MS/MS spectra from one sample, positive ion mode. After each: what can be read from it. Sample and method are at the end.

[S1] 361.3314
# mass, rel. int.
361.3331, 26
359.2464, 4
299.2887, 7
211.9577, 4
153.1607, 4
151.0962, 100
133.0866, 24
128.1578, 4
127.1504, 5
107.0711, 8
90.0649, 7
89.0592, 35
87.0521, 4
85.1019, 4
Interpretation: Best ion formula, uncertain: C21H45O4+. This ion alone may not settle the call. Eluted at 464 s.

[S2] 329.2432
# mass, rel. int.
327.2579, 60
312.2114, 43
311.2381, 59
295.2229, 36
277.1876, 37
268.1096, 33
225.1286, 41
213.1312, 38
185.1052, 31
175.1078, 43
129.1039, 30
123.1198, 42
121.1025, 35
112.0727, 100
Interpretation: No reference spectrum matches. No confident formula. Low-mass fragments fit 129.1039 C6H13N2O+, 121.1025 C9H13+. Eluted at 268 s.

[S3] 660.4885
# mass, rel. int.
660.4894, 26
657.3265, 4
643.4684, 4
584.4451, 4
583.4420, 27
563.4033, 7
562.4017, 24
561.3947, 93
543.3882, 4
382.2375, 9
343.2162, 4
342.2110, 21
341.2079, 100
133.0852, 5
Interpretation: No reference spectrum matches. Formula candidates: C36H71NO7P+ (score 0.09, explains 95%). Eluted at 356 s.

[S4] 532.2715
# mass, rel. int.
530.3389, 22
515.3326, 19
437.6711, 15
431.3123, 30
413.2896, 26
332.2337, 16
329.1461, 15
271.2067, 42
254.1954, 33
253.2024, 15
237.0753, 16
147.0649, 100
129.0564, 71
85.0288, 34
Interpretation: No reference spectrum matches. No confident formula. Low-mass fragments fit 85.0288 C4H5O2+. Eluted at 232 s.

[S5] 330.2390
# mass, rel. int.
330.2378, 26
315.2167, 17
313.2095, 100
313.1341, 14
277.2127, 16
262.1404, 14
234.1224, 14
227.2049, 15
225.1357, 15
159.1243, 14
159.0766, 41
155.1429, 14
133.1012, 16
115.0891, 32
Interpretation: Fragment formulas: 313.2095 C16H29N2O4+, 277.2127 C13H29N2O4+, 159.0766 C6H11N2O3+, 133.1012 C10H13+. Likely formula C16H31N3O4 ([M+H]+, ion C16H32N3O4+). Eluted at 256 s.
Structure candidates for C16H31N3O4 [M+H]+, most likely first: 0.11 5-(carbamoylamino)-2-(decanoylamino)pentanoic acid, CCCCCCCCCC(=O)NC(CCCNC(N)=O)C(=O)O (in silico) | 0.89 not listed

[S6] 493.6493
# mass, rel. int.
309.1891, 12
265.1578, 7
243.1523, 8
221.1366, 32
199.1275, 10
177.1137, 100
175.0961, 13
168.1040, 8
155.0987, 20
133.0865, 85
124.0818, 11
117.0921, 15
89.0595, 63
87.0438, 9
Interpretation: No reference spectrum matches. No confident formula. Low-mass fragments fit 89.0595 C4H9O2+, 87.0438 C4H7O2+. Eluted at 225 s.

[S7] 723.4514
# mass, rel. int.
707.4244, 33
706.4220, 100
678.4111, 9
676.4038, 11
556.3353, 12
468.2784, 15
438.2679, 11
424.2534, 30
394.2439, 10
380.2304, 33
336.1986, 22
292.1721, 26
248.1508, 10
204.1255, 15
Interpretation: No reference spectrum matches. Formula candidates: C37H63N4O10+ (score 0.21, explains 100%); C35H64N4NaO10+ (score 0.11, explains 100%). Mass differences fit NH3 to 706.4220. Eluted at 179 s.

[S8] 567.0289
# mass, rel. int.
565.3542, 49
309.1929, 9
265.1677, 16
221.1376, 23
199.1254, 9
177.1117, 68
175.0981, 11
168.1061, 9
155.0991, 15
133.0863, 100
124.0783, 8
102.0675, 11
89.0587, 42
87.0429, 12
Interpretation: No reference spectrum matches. No confident formula. Low-mass fragments fit 89.0587 C4H9O2+, 87.0429 C4H7O2+. Eluted at 232 s.

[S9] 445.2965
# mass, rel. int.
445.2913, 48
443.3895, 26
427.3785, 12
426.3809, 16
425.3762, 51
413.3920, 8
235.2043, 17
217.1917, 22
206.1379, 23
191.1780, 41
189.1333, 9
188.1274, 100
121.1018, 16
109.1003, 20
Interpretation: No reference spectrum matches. No confident formula. Low-mass fragments fit 121.1018 C9H13+. Eluted at 450 s.

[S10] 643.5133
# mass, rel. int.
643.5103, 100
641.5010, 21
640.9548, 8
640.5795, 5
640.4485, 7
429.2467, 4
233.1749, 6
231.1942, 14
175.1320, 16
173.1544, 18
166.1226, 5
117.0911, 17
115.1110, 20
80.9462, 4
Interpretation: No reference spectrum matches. Formula candidates: C37H71O8+ (score 0.52, explains 61%). If right, neutral C37H70O8, [M+H]+. Under C37H71O8+: main product ions: 233.1749 C12H25O4+, 231.1942 C13H27O3+, 175.1320 C9H19O3+, 173.1544 C10H21O2+, 117.0911 C6H13O2+, 115.1110 C7H15O+. Eluted at 554 s.

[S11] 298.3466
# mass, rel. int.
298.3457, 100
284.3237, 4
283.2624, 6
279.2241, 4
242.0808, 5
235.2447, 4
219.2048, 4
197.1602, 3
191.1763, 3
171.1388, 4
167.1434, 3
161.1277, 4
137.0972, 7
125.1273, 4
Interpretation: Best ion formula, uncertain: C20H44N+. Eluted at 405 s.

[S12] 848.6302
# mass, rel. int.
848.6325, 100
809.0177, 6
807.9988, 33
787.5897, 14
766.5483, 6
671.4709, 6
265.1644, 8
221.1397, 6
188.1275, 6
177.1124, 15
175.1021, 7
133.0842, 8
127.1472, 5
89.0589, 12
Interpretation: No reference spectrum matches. No confident formula. Low-mass fragments fit 127.1472 C9H19+, 89.0589 C4H9O2+. Eluted at 432 s.

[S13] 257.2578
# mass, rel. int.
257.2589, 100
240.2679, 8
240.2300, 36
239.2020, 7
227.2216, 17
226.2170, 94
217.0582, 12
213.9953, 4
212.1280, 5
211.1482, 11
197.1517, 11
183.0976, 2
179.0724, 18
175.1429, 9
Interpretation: Likely formula C15H32N2O ([M+H]+, ion C15H33N2O+). A better scan would help confirm this. Eluted at 274 s.

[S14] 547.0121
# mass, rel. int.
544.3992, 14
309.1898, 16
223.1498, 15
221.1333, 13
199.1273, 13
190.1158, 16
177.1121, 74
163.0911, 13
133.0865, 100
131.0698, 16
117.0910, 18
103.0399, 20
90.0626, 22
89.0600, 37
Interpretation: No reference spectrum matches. No confident formula. Low-mass fragments fit 89.0600 C4H9O2+. Eluted at 230 s.

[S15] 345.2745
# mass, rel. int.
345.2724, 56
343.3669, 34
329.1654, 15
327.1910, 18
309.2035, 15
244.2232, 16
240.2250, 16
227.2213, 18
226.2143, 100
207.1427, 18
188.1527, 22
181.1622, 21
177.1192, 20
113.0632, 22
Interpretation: Tentatively CCCCCCCCCCCC(=O)NCCN(CCO)CC(=O)O or a related isomer (C18H36N2O4, [M+H]+). Eluted at 320 s.

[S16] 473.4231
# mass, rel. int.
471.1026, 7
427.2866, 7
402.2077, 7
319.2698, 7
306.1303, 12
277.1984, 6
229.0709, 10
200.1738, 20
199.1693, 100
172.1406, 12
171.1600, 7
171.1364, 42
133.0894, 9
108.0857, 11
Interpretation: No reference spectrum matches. Formula candidates: C28H57O5+ (score 0.16, explains 33%). Eluted at 557 s.

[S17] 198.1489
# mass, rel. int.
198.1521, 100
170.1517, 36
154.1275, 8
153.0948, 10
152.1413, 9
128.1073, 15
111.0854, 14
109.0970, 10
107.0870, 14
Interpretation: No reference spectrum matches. No confident formula. Mass differences fit C3H9NO2 to 107.0870. Low-mass fragments fit 107.0870 C8H11+. Eluted at 201 s.

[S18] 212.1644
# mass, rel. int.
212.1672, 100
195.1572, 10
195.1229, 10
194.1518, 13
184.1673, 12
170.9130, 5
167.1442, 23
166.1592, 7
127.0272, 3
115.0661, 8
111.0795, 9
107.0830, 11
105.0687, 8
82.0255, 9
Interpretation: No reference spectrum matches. Formula candidates: C12H22NO2+ (score 0.90, explains 59%). Mass differences fit CH3NO to 167.1442, CH2O2 to 166.1592. Eluted at 222 s.

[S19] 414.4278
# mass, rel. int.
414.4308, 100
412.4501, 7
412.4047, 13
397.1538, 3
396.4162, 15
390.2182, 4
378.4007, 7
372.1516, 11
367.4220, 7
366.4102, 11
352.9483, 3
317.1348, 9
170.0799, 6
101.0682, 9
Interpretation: Best ion formula, uncertain: C26H56NO2+. A better scan would help confirm this. Eluted at 549 s.

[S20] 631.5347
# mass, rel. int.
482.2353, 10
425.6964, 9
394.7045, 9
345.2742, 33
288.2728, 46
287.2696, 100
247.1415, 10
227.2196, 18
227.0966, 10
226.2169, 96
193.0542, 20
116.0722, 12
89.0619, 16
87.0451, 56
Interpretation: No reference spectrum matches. No confident formula. Low-mass fragments fit 116.0722 C5H10NO2+, 87.0451 C4H7O2+. Eluted at 272 s.

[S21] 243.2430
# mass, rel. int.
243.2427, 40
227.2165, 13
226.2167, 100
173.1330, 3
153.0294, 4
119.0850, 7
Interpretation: Fragments: 226.2167 C14H28NO+, 119.0850 C9H11+. Likely formula C14H30N2O ([M+H]+, ion C14H31N2O+). Eluted at 269 s.
Structure candidates for C14H30N2O [M+H]+, most likely first: 0.42 N-(2-aminoethyl)dodecanamide, CCCCCCCCCCCC(=O)NCCN | 0.03 N-(3-aminopropyl)undecanamide, CCCCCCCCCCC(=O)NCCCN (in silico) | 0.55 not listed

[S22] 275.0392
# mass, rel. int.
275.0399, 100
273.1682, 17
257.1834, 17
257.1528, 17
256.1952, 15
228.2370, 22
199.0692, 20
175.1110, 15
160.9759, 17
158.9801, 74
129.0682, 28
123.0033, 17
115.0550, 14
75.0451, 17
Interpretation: Best ion formula, uncertain: C16H13Cl2+. A better scan would help confirm this. Some main peaks are unassigned, so the spectrum may be mixed. Eluted at 249 s.

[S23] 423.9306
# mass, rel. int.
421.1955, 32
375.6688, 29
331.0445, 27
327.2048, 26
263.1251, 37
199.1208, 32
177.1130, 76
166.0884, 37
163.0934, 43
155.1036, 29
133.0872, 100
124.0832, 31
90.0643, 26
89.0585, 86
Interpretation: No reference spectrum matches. No confident formula. Low-mass fragments fit 89.0585 C4H9O2+. Eluted at 218 s.

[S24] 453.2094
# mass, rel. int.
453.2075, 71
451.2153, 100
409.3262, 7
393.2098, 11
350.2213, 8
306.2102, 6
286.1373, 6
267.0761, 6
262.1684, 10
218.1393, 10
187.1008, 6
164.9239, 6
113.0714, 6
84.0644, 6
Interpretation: Ion formula C18H38KO10+; adduct and structure open. This ion alone may not settle the call. Eluted at 154 s.

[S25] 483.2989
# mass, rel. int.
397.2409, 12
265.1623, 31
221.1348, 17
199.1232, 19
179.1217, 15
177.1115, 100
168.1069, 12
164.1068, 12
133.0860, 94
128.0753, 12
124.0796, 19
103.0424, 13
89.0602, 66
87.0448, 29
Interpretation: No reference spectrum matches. No confident formula. Low-mass fragments fit 89.0602 C4H9O2+, 87.0448 C4H7O2+. Eluted at 237 s.

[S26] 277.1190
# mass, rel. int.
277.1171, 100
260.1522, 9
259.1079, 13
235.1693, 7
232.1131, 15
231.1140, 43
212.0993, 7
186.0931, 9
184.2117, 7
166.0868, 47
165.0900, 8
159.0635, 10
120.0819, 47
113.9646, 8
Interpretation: Fragment formulas: 259.1079 C14H15N2O3+, 231.1140 C13H15N2O2+, 166.0868 C9H12NO2+, 120.0819 C8H10N+. Likely formula C14H16N2O4 ([M+H]+, ion C14H17N2O4+). Likely class: Carboxylic acids and derivatives. Eluted at 155 s.

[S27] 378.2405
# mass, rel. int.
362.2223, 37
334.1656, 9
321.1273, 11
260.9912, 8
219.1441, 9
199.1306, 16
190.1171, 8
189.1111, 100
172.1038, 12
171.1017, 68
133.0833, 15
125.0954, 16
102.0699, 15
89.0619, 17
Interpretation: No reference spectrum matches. No confident formula. Eluted at 187 s.

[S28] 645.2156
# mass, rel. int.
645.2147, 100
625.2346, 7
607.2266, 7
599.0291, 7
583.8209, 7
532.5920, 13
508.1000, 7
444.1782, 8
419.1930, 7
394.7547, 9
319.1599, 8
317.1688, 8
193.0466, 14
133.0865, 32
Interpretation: Assigned ions: 317.1688 C17H26NaO4+, 193.0466 C8H10NaO4+, 133.0865 C6H13O3+. Best ion formula, uncertain: C30H38NaO14+. Eluted at 262 s.

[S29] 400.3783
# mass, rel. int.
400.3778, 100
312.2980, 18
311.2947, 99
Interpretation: Tentatively 2-hydroxyethyl-dimethyl-(2-octadecanoyloxyethyl)azanium, CCCCCCCCCCCCCCCCCC(=O)OCC[N+](C)(C)CCO or a related isomer (C24H50NO3, [M]+). Eluted at 412 s.
Structure candidates for C24H50NO3 [M]+, most likely first: 0.59 2-hydroxyethyl-dimethyl-(2-octadecanoyloxyethyl)azanium, CCCCCCCCCCCCCCCCCC(=O)OCC[N+](C)(C)CCO | 0.41 not listed

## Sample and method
Organism or sample type: Homo sapiens
Mass spectrometer: maXis
Preparation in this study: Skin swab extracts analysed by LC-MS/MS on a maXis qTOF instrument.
This injection: material: skin swab extract
Title: skin swabs
Repository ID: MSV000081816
